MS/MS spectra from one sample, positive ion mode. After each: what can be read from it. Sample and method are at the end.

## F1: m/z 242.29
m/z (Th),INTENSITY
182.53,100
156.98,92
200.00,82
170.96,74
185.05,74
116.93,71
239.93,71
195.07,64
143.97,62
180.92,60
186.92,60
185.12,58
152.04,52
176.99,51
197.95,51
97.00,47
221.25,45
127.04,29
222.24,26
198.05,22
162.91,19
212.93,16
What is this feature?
Ion formula probably C16H36N+. This scan alone may not settle the call. It comes off at 6.3 min.

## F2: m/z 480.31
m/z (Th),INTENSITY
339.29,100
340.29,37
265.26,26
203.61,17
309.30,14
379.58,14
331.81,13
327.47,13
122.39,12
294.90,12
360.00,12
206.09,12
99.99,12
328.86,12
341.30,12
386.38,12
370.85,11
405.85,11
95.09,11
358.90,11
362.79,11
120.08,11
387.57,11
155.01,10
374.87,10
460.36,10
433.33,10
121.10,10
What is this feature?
Composition C23H47NO7P+; not identified further. This scan alone may not settle the call. It comes off at 6.3 min.

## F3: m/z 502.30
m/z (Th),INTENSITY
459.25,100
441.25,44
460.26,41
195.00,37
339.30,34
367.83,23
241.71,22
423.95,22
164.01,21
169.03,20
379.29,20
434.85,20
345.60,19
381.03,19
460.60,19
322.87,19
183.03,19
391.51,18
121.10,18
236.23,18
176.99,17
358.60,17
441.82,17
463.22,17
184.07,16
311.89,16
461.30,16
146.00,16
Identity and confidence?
Composition C23H46NNaO7P+; not identified further. This scan alone may not settle the call. It comes off at 6.3 min.

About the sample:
Sample origin: Homo sapiens
Instrument: maXis
Study design: Mucus samples from cystic fibrosis patients (paired lung and sinus), non-CF sinusitis patients and healthy controls were profiled by LC-MS/MS. The design allows comparing sample site (lung vs sinus) within patients.
Preparation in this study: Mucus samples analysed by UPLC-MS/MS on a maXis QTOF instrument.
Sample metadata: material: sinus mucus
Project: CF sinusitis samples
Tags: cystic fibrosis, sinusitis, sputum
Repository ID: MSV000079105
